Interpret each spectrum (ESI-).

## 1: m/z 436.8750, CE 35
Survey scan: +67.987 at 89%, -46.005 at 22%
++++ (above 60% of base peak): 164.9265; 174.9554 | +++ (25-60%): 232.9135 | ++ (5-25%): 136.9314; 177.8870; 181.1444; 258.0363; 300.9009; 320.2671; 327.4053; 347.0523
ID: Reads as inorganic or metal-containing ion. Estimated probability 0.80. Retention time: 510 s.

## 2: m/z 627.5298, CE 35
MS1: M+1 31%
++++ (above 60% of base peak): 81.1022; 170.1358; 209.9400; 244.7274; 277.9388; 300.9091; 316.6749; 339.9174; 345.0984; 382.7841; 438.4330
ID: Reads as inorganic or metal-containing ion. Estimated probability 0.65. Retention time: 510 s.

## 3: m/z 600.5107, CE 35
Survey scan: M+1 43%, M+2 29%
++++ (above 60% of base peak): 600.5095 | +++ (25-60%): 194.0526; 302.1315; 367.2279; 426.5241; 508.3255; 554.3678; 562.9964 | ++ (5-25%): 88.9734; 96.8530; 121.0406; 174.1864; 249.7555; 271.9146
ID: Best ion formula, uncertain: C36H71ClNO3-. This ion alone may not settle the call. Much of the strong signal is not assigned to this ion. Retention time: 511 s.

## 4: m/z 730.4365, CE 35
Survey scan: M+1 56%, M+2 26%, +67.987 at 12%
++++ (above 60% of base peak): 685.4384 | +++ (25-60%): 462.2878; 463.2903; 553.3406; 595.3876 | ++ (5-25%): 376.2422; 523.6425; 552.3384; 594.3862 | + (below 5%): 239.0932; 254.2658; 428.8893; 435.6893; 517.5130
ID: Tentative formulas, best first: C37H64NO13-, score 0.20. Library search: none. Retention time: 512 s.

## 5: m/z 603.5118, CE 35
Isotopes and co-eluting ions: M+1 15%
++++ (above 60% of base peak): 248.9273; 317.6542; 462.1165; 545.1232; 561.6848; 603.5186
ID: Reads as inorganic or metal-containing ion. Estimated probability 0.65. Retention time: 512 s.

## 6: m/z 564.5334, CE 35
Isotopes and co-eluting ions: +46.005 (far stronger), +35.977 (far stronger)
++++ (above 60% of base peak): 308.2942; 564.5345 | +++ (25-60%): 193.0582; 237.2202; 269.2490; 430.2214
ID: Probably Cer 36:1;O2, C36H71NO3, as [M-H]-. Estimated probability 0.72. Retention time: 513 s.
Peaks: 237.2202 C16H29O-; 269.2490 C17H33O2-; 308.2942 C20H38NO-; 564.5345 C36H70NO3- (precursor)

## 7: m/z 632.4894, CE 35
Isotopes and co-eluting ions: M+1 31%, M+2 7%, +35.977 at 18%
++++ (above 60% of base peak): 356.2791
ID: Tentative formulas, best first: C38H66NO6-, score 0.68. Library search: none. Retention time: 519 s.

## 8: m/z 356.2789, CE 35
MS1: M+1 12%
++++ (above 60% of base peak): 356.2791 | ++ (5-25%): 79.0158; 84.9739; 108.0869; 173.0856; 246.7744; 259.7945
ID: Best ion formula, uncertain: C20H38NO4-. Possibly formed in the source. Retention time: 519 s.

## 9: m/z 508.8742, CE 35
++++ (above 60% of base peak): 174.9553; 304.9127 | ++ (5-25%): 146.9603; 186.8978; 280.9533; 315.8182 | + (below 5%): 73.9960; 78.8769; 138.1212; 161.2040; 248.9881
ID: Reads as inorganic or metal-containing ion. Estimated probability 0.80. The spectrum may be mixed. Retention time: 520 s.

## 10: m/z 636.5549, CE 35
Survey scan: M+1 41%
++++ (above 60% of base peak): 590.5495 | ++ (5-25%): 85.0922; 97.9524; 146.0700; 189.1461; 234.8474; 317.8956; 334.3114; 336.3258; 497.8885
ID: Composition C39H74NO5-; not identified further. Class: Fatty Acyls. This scan alone may not settle the call. Estimated probability 0.98. Retention time: 520 s.
Peaks: 334.3114 C22H40NO-; 336.3258 C22H42NO-; 590.5495 C38H72NO3-

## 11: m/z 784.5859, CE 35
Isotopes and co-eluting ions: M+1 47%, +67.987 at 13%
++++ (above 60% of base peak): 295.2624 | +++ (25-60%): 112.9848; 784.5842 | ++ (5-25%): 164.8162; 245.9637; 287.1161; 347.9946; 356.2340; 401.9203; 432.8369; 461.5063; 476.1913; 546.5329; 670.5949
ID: Best ion formula, uncertain: C44H83NO8P-. This scan alone may not settle the call. Retention time: 523 s.

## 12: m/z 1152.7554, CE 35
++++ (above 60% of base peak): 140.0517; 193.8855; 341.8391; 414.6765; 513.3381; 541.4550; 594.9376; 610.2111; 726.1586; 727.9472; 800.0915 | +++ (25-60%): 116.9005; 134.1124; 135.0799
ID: Composition C59H110NO20-; not identified further. This scan alone may not settle the call. Much of the strong signal is not assigned to this ion. Retention time: 523 s.

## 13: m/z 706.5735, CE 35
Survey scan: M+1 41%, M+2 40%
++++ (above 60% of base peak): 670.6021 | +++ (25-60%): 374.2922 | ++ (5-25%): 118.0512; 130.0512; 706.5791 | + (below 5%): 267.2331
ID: A weak lead: Cer 40:0;O5, C40H81NO6, [M+Cl]-. This ion alone may not settle the call. Estimated probability 0.60. Retention time: 523 s.
Peaks: 118.0512 C4H8NO3-; 130.0512 C5H8NO3-; 267.2331 C17H31O2-; 374.2922 C20H40NO5-; 670.6021 C40H80NO6-; 706.5791 C40H81ClNO6- (precursor)

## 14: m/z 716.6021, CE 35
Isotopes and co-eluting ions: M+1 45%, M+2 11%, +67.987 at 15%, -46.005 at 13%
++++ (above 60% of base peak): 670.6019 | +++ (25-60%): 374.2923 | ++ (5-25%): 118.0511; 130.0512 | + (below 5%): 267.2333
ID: Best ion formula, uncertain: C41H82NO8-. Estimated probability 0.54. Retention time: 525 s.
Peaks: 118.0511 C4H8NO3-; 130.0512 C5H8NO3-; 267.2333 C17H31O2-; 374.2923 C20H40NO5-; 670.6019 C40H80NO6-

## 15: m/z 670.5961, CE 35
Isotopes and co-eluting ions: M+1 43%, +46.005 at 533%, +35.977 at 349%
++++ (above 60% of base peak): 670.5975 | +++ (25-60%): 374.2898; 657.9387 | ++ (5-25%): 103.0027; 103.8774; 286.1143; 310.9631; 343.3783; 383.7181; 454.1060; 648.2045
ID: Best ion formula, uncertain: C40H80NO6-. This scan alone may not settle the call. Much of the strong signal is not assigned to this ion. Retention time: 525 s.

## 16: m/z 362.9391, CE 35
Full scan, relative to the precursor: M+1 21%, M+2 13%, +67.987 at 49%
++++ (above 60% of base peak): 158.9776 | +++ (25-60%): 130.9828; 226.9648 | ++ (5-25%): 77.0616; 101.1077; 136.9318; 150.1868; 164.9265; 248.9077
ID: Reads as inorganic or metal-containing ion. Estimated probability 0.80. Retention time: 525 s.

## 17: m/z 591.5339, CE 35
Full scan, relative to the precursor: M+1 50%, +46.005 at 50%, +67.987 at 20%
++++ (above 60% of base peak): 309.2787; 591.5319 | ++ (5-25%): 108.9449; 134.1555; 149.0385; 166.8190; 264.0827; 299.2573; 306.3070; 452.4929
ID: [M-H]- of C38H72O4; a weak lead is 12-[(Z)-icos-11-enoyl]oxyoctadecanoic acid, CCCCCCCCC=CCCCCCCCCCC(=O)OC(CCCCCC)CCCCCCCCCCC(=O)O or something close to it. Estimated probability 0.55. Retention time: 526 s.
Candidates for C38H72O4 [M-H]-, with the chance of each: 9-[(Z)-icos-11-enoyl]oxyoctadecanoic acid, CCCCCCCCC=CCCCCCCCCCC(=O)OC(CCCCCCCCC)CCCCCCCC(=O)O (0.13); 2-[(Z)-icos-11-enoyl]oxyoctadecanoic acid, CCCCCCCCC=CCCCCCCCCCC(=O)OC(CCCCCCCCCCCCCCCC)C(=O)O (0.08); 12-[(Z)-icos-11-enoyl]oxyoctadecanoic acid, CCCCCCCCC=CCCCCCCCCCC(=O)OC(CCCCCC)CCCCCCCCCCC(=O)O (0.07); 13-[(Z)-icos-11-enoyl]oxyoctadecanoic acid, CCCCCCCCC=CCCCCCCCCCC(=O)OC(CCCCC)CCCCCCCCCCCC(=O)O (0.07); 10-[(Z)-icos-11-enoyl]oxyoctadecanoic acid, CCCCCCCCC=CCCCCCCCCCC(=O)OC(CCCCCCCC)CCCCCCCCC(=O)O (0.07); not listed (0.58)
Peaks: 299.2573 C18H35O3-; 309.2787 C20H37O2-; 591.5319 C38H71O4- (precursor)

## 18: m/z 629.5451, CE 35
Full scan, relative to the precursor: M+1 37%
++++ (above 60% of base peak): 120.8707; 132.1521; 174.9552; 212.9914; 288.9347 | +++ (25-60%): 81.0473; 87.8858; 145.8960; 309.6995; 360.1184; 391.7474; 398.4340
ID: Reads as inorganic or metal-containing ion. Estimated probability 0.65. Retention time: 528 s.

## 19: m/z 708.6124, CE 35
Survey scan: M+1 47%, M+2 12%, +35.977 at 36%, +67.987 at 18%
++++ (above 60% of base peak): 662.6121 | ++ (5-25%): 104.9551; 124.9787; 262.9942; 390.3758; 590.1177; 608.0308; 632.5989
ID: A weak lead: Cer 42:2;O3, C42H81NO4, [M+HCOO]-. Estimated probability 0.68. Retention time: 528 s.
Peaks: 390.3758 C26H48NO-; 632.5989 C41H78NO3-; 662.6121 C42H80NO4-

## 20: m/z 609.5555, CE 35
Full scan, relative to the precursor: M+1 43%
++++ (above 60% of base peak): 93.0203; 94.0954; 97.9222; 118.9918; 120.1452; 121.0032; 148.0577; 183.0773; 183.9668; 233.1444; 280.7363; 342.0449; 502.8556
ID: Best ion formula, uncertain: C37H73N2O4-. This scan alone may not settle the call. Much of the strong signal is not assigned to this ion. Retention time: 529 s.

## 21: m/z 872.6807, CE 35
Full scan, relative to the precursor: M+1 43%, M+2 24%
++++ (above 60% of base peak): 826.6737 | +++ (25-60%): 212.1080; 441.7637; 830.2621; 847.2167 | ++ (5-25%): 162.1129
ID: Best ion formula, uncertain: C49H94NO11-. Estimated probability 0.69. Retention time: 529 s.
Peaks: 162.1129 C7H16NO3-; 212.1080 C14H14NO-; 826.6737 C48H92NO9-

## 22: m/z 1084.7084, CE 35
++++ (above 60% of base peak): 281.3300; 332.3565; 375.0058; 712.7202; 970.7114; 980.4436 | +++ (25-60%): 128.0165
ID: Best ion formula, uncertain: C56H103NNaO17-. This ion alone may not settle the call. Much of the strong signal is not assigned to this ion. Retention time: 529 s.

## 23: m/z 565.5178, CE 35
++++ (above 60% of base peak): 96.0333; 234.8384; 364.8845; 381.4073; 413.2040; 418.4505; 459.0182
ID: Best ion formula, uncertain: C36H69O4-. This scan alone may not settle the call. Much of the strong signal is not assigned to this ion. Retention time: 532 s.

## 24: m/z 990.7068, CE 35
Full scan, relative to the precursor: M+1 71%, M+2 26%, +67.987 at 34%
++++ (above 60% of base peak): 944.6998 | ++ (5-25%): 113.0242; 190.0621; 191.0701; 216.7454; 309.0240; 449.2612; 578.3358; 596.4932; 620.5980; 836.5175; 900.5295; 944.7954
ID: Best ion formula, uncertain: C53H100NO15-. This scan alone may not settle the call. Estimated probability 0.77. Retention time: 532 s.
Peaks: 113.0242 C5H5O3-; 191.0701 C11H11O3-; 309.0240 C13H9O9-; 578.3358 C24H52NO14-; 596.4932 C35H66NO6-; 620.5980 C40H78NO3-; 944.6998 C52H98NO13-

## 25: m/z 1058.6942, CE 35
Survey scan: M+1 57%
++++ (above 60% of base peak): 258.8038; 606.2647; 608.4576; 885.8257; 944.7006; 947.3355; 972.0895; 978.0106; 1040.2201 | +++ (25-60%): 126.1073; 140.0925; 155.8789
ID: Best ion formula, uncertain: C54H101NNaO17-. This ion alone may not settle the call. Much of the strong signal is not assigned to this ion. Retention time: 533 s.

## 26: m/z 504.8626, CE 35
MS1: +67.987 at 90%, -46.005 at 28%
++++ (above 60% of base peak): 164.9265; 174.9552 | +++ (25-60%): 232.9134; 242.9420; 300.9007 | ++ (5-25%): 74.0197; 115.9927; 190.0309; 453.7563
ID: Reads as inorganic or metal-containing ion. Estimated probability 0.80. Retention time: 534 s.

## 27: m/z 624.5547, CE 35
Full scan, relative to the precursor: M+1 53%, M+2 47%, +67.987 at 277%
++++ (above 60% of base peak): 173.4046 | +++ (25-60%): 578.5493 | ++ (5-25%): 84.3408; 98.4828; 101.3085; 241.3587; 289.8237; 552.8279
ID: Best ion formula, uncertain: C38H74NO5-. Much of the strong signal is not assigned to this ion. Retention time: 534 s.

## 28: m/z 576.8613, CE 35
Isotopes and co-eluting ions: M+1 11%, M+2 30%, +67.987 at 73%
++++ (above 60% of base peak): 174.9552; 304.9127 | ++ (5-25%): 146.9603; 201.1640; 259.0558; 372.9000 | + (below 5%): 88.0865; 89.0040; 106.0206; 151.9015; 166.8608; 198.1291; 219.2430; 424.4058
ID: Reads as inorganic or metal-containing ion. Estimated probability 0.80. Retention time: 534 s.

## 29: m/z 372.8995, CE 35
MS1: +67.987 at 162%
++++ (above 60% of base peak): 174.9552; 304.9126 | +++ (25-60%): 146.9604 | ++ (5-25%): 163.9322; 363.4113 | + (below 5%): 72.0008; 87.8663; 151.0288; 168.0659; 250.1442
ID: Reads as inorganic or metal-containing ion. Estimated probability 0.80. Retention time: 535 s.

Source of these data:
Source: Homo sapiens
Acquired on: Obitrap ID-X Tribrid
This injection: clinical group: deceased body donor; time: 834 days post-mortem; method: HILIC, negative ESI, metabolomics; decomposition stage: Skeletonised; material: tibial bone
Data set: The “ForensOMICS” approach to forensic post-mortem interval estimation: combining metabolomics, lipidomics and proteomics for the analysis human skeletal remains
